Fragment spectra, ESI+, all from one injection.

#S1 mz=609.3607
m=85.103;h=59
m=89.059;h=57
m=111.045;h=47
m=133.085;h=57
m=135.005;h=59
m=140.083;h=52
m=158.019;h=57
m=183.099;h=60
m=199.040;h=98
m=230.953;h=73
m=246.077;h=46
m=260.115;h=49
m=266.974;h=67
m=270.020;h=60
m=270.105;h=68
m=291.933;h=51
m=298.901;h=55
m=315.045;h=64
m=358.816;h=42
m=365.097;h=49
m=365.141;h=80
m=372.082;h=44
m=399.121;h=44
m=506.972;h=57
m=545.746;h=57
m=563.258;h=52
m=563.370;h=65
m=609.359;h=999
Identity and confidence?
By mass alone: 111.045 C6H7O2+, 89.059 C4H9O2+. Formula: undetermined. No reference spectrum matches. tR 6.0 min.

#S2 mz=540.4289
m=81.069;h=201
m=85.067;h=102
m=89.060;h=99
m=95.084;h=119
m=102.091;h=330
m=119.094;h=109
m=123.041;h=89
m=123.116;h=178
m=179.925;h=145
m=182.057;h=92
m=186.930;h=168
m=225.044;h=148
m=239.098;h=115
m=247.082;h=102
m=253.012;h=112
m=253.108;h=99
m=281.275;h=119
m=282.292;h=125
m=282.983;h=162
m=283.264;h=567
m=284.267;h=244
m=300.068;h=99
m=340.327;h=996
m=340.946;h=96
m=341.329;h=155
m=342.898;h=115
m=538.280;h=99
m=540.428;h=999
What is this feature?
Ion formula probably C31H58NO6+. This scan alone may not settle the call. tR 5.9 min.

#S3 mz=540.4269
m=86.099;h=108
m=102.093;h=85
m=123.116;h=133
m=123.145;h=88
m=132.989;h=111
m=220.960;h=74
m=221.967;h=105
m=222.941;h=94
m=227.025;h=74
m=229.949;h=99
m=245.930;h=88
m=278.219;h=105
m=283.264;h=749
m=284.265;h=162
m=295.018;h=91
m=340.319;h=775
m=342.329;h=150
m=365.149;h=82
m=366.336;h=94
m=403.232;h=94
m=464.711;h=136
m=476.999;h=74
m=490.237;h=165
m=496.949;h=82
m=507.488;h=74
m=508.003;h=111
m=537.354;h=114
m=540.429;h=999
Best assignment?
Ion formula probably C31H58NO6+. tR 5.9 min.

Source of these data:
Mass spectrometer: maXis
This injection: run type: blank
Title: CMI - UVA Fecal Metabolomics 10.11.2018
